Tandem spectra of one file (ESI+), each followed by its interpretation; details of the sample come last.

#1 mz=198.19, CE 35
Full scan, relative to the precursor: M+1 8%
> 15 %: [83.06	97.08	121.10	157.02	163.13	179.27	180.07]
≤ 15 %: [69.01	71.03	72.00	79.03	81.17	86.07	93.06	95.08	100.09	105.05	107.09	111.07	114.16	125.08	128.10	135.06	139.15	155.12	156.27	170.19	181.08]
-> Tentative composition C12H24NO+. This spectrum alone may not be enough to confirm it. Retention 1371 s.

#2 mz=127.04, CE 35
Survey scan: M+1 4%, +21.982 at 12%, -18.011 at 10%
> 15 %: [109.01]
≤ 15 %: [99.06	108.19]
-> Tentative composition C6H7O3+. This spectrum alone may not be enough to confirm it. Retention 1375 s.

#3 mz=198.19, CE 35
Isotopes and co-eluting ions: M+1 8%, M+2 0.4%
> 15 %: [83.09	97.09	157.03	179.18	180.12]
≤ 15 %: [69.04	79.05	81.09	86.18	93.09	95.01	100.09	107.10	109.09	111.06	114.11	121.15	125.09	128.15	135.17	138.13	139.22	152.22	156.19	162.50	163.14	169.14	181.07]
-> Tentative composition C12H24NO+. This spectrum alone may not be enough to confirm it. Retention 1363 s.

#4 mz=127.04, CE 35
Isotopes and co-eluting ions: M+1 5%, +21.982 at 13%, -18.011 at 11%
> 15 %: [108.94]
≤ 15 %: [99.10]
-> Tentative composition C6H7O3+. This spectrum alone may not be enough to confirm it. Retention 1364 s.

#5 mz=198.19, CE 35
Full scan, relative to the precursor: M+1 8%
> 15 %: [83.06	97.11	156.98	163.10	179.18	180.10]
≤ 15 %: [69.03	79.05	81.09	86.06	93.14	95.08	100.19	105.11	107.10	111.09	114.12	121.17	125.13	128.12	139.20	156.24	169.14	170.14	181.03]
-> Tentative composition C12H24NO+. This spectrum alone may not be enough to confirm it. Retention 1375 s.

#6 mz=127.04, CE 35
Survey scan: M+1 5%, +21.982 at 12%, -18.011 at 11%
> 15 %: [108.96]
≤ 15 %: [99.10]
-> Tentative composition C6H7O3+. This spectrum alone may not be enough to confirm it. Retention 1368 s.

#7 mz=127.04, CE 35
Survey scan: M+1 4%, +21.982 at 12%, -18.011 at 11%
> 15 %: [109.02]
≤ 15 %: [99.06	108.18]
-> Tentative composition C6H7O3+. This spectrum alone may not be enough to confirm it. Retention 1366 s.

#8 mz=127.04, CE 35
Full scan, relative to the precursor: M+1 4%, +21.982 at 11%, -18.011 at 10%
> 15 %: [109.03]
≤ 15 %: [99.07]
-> Tentative composition C6H7O3+. This spectrum alone may not be enough to confirm it. Retention 1374 s.

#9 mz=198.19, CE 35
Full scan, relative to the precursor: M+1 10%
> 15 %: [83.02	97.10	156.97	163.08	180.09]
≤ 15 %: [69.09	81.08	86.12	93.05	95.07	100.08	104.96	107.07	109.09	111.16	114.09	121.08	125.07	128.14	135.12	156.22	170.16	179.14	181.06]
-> Tentative composition C12H24NO+. This spectrum alone may not be enough to confirm it. Retention 1376 s.

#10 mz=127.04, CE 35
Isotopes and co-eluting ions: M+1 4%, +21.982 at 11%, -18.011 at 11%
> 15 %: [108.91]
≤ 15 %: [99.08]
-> Tentative composition C6H7O3+. This spectrum alone may not be enough to confirm it. Retention 1373 s.

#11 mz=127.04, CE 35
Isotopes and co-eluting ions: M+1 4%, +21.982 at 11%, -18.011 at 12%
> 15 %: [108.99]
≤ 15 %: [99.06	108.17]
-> Tentative composition C6H7O3+. This spectrum alone may not be enough to confirm it. Retention 1370 s.

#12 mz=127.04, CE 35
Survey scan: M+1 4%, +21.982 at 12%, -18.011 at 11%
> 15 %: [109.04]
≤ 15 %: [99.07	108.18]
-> Tentative composition C6H7O3+. This spectrum alone may not be enough to confirm it. Retention 1363 s.

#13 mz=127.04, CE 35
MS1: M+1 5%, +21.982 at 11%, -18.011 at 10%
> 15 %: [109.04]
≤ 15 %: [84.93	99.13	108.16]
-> Tentative composition C6H7O3+. This spectrum alone may not be enough to confirm it. Retention 1369 s.

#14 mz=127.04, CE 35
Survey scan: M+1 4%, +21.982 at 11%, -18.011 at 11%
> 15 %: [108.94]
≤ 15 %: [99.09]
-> Tentative composition C6H7O3+. This spectrum alone may not be enough to confirm it. Retention 1367 s.

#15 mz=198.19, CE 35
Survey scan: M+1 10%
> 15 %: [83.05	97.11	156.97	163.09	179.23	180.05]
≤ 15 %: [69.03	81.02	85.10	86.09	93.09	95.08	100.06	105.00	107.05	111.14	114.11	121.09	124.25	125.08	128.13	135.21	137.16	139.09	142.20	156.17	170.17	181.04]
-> Tentative composition C12H24NO+. This spectrum alone may not be enough to confirm it. Retention 1373 s.

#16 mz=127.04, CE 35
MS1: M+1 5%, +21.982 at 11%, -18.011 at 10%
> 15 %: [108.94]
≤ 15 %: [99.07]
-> Tentative composition C6H7O3+. This spectrum alone may not be enough to confirm it. Retention 1377 s.

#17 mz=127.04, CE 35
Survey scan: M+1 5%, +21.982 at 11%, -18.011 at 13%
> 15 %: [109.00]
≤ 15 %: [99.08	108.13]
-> Tentative composition C6H7O3+. This spectrum alone may not be enough to confirm it. Retention 1376 s.

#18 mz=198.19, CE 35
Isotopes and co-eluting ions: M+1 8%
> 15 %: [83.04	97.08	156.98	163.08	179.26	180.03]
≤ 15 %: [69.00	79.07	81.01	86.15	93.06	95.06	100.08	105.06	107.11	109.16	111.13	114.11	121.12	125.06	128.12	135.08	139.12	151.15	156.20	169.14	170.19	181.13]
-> Tentative composition C12H24NO+. This spectrum alone may not be enough to confirm it. Retention 1374 s.

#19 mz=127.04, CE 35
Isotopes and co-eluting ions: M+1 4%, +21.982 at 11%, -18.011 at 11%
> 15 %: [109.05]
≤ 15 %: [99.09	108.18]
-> Tentative composition C6H7O3+. This spectrum alone may not be enough to confirm it. Retention 1371 s.

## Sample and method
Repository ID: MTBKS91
